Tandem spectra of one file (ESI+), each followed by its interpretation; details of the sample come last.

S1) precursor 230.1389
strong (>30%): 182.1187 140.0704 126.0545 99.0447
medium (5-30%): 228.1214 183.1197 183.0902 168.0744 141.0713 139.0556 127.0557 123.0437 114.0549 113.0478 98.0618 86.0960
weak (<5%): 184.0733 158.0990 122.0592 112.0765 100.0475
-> Tentative composition C11H20NO4+. Confidence 0.86. Eluted at 3.5 min.
Peaks: 86.0960 C5H12N+; 99.0447 C5H7O2+; 112.0765 C6H10NO+; 114.0549 C5H8NO2+; 122.0592 C7H8NO+; 123.0437 C7H7O2+; 126.0545 C6H8NO2+; 140.0704 C7H10NO2+

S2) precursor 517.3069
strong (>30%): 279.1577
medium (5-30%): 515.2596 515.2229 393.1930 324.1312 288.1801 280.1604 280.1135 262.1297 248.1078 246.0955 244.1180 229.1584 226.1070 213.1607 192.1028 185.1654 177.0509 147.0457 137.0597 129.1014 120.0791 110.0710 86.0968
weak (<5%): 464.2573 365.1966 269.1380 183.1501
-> Fragments with one fitting formula: 110.0710 C5H8N3+, 86.0968 C5H12N+. Eluted at 3.6 min.

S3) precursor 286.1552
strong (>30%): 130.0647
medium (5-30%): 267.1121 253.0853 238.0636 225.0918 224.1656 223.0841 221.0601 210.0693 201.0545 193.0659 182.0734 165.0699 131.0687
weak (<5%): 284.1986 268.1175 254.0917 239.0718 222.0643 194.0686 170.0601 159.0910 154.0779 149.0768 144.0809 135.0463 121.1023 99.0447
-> C16H20N3O2+; most likely C16H19N3O2 as [M+H]+. No structure assigned. Confidence 0.74. Eluted at 4.0 min.
Peaks: 130.0647 C9H8N+; 165.0699 C13H9+; 170.0601 C11H8NO+; 225.0918 C15H13O2+

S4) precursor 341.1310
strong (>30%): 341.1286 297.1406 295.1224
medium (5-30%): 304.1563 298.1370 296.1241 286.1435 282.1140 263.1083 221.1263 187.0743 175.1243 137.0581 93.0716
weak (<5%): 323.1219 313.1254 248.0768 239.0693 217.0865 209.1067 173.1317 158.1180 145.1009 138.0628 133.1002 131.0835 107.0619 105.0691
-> Precursor loses CO2 to 297.1406. Fragments with one fitting formula: 158.1180 C8H16NO2+, 145.1009 C11H13+. Eluted at 4.7 min.

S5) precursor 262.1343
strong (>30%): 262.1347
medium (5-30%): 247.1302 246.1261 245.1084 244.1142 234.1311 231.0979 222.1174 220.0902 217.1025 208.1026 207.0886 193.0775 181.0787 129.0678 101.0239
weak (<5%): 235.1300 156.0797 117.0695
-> Precursor loses NH3 to 245.1084, 3 H2O to 208.1026. Fragments with one fitting formula: 117.0695 C9H9+. Eluted at 4.3 min.

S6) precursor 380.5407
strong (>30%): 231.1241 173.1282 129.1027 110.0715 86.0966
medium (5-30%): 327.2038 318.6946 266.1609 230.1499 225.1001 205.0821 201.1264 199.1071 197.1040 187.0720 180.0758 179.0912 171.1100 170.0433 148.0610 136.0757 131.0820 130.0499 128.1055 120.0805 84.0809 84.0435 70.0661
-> Fragments with one fitting formula: 136.0757 C8H10NO+, 131.0820 C5H11N2O2+, 130.0499 C5H8NO3+, 129.1027 C6H13N2O+, 120.0805 C8H10N+, 110.0715 C5H8N3+, 86.0966 C5H12N+, 84.0809 C5H10N+. Eluted at 3.1 min.

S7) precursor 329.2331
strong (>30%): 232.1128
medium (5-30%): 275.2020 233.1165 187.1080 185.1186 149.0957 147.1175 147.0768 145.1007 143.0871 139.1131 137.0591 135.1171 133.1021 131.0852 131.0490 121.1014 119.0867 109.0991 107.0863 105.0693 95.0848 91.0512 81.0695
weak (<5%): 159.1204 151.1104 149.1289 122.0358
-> Fragments with one fitting formula: 135.1171 C10H15+, 121.1014 C9H13+, 81.0695 C6H9+. Eluted at 4.8 min.

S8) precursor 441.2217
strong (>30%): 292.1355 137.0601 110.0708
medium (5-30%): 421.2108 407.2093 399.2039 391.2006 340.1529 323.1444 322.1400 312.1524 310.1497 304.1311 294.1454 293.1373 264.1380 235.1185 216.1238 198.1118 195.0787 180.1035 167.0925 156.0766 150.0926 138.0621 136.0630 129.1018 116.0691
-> Fragments with one fitting formula: 156.0766 C6H10N3O2+, 110.0708 C5H8N3+. Eluted at 3.0 min.

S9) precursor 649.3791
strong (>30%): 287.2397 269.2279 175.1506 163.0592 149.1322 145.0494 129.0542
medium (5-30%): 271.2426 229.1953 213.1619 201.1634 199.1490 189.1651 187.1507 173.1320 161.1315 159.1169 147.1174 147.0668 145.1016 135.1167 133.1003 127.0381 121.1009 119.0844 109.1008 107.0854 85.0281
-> Tentative composition C32H57O13+. Confidence 0.56. Eluted at 4.4 min.
Possible structures for C32H56O13 [M+H]+ (probability): C=C1CC(O)C2C(C)(COC3OC(CO)C(O)C(O)C3O)CCCC2(C)C1CCC(C)CCOC1OC(CO)C(O)C(O)C1O: 0.19; other: 0.81
Peaks: 85.0281 C4H5O2+; 107.0854 C8H11+; 109.1008 C8H13+; 121.1009 C9H13+; 127.0381 C6H7O3+; 129.0542 C6H9O3+; 133.1003 C10H13+; 135.1167 C10H15+; 145.0494 C6H9O4+; 145.1016 C11H13+; 147.1174 C11H15+; 149.1322 C11H17+; 159.1169 C12H15+; 163.0592 C6H11O5+; 173.1320 C13H17+; 199.1490 C15H19+; 201.1634 C15H21+; 229.1953 C17H25+; 271.2426 C20H31+

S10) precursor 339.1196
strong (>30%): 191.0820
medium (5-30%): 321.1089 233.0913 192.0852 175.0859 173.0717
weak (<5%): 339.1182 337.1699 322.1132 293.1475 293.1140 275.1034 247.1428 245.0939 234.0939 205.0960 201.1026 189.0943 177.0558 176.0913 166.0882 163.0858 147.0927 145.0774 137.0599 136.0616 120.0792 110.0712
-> Tentative composition C18H20NaO5+. Another ion of the same compound would help confirm this. Eluted at 3.2 min.

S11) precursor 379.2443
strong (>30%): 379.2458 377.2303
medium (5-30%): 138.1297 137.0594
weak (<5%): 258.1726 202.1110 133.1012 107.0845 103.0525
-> Tentative composition C20H36NaO5+. A better scan would help confirm this. Eluted at 4.8 min.

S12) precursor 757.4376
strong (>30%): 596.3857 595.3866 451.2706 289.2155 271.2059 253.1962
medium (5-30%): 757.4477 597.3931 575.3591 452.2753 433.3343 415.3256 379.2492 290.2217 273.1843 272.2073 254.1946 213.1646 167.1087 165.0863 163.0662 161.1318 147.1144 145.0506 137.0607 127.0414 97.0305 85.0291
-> Tentatively CC1CCC2(OC1)OC1CC3C4CC(OC5OC(CO)C(OC6OC(CO)C(O)C(O)C6O)C(O)C5O)C5CC(O)CCC5(C)C4CCC3(C)C1C2C or a related isomer (C39H64O14, [M+H]+). Confidence 0.51. Eluted at 4.8 min.
Peaks: 85.0291 C4H5O2+; 145.0506 C6H9O4+; 161.1318 C12H17+; 213.1646 C16H21+; 253.1962 C19H25+; 271.2059 C19H27O+; 273.1843 C18H25O2+; 289.2155 C19H29O2+; 379.2492 C22H35O5+; 451.2706 C25H39O7+; 575.3591 C33H51O8+; 595.3866 C33H55O9+

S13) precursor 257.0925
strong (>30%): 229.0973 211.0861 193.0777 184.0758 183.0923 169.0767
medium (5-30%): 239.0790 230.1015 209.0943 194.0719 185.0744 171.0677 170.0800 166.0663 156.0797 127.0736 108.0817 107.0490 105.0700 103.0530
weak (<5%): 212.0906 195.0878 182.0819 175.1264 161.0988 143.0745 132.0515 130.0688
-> Formula candidates: C14H13N2O3+ (score 0.96, explains 54%). The first would be C14H12N2O3 as [M+H]+. If C14H13N2O3+: fragment formulas: 229.0973 C13H13N2O2+, 211.0861 C13H11N2O+, 184.0758 C12H10NO+, 183.0923 C12H11N2+, 169.0767 C11H9N2+, 107.0490 C7H7O+, 105.0700 C8H9+. Precursor loses CO to 229.0973, CH2O2 to 211.0861, C2H2O3 to 183.0923. Eluted at 3.5 min.

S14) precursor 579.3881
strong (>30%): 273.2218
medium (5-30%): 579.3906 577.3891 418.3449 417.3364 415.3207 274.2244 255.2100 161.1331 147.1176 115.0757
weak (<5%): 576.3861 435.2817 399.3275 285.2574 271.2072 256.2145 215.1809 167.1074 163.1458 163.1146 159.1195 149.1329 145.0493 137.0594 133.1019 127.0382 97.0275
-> [M+H]+ of C33H54O8; probably Timosaponin a1, CC1CCC2(OC1)OC1CC3C4CCC5CC(OC6OC(CO)C(O)C(O)C6O)CCC5(C)C4CCC3(C)C1C2C or a near isomer. Confidence 0.86. Eluted at 4.5 min.
Possible structures (probability): Timosaponin a1, CC1CCC2(OC1)OC1CC3C4CCC5CC(OC6OC(CO)C(O)C(O)C6O)CCC5(C)C4CCC3(C)C1C2C as [M+H]+: 0.24; Asparagoside B, CC(CCC1(O)OC2CC3C4CCC5CC(O)CCC5(C)C4CCC3(C)C2C1C)COC1OC(CO)C(O)C(O)C1O as [M+H-H2O]+: 0.05; CC1CCC2(OC1)OC1CC3C4CCC5CC(OC(O)C(O)=C(O)C(O)CCO)CCC5(C)C4CCC3(C)C1C2C as [M+H]+: 0.03; other: 0.68
Peaks: 115.0757 C6H11O2+; 145.0493 C6H9O4+; 147.1176 C11H15+; 161.1331 C12H17+; 255.2100 C19H27+; 273.2218 C19H29O+; 415.3207 C27H43O3+; 417.3364 C27H45O3+; 579.3906 C33H55O8+ (precursor)

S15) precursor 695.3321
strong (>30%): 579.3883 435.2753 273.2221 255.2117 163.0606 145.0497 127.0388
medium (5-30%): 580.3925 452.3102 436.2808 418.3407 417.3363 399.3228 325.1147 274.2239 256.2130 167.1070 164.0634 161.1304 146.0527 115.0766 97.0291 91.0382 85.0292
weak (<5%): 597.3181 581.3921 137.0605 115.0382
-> Fragments with one fitting formula: 167.1070 C10H15O2+, 145.0497 C6H9O4+, 127.0388 C6H7O3+, 97.0291 C5H5O2+. Eluted at 4.4 min.

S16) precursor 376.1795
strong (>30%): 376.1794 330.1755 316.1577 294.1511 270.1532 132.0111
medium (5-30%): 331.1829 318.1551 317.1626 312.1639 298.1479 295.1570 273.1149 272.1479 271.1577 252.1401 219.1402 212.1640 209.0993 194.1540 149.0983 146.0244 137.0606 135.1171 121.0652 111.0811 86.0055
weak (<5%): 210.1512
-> Formula candidates: C17H30NO6S+ (score 0.36, explains 69%). Precursor loses C2H4O2 to 316.1577, CH2O2 + H2O to 312.1639. Fragments with one fitting formula: 135.1171 C10H15+, 121.0652 C8H9O+, 111.0811 C7H11O+. Eluted at 4.3 min.

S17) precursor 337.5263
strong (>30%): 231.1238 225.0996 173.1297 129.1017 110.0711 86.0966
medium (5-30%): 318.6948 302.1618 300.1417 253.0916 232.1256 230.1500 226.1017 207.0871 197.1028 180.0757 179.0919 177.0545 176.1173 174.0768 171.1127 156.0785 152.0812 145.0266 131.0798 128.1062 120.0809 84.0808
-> Fragments with one fitting formula: 120.0809 C8H10N+, 110.0711 C5H8N3+, 86.0966 C5H12N+, 84.0808 C5H10N+. Eluted at 3.0 min.

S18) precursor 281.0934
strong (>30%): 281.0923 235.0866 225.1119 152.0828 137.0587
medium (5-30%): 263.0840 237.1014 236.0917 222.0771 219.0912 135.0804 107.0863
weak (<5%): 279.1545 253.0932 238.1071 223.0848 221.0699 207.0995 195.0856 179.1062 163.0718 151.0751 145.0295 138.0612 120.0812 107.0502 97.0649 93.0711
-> Precursor loses CH2O2 to 235.0866. Fragments with one fitting formula: 135.0804 C9H11O+. Eluted at 3.6 min.

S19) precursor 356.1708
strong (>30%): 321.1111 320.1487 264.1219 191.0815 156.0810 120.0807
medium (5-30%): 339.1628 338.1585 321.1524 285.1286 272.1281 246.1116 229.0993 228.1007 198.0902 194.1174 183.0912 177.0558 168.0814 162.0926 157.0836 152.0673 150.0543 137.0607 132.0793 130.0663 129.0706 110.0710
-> Tentative composition C17H26NO7+. A better scan would help confirm this. Eluted at 3.3 min.

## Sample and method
Source given for the study: food metagenome
Acquired on: maXis
Study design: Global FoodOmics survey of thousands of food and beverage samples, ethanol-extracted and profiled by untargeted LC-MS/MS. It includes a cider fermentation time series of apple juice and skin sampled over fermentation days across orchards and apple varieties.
Material: food
Method: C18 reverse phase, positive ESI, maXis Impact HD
Extract: ethanol-water
Study: GFOP - Food - Plate1-26;28
Tags: Food, Global FoodOmics, GFOP, Beverage
Accession: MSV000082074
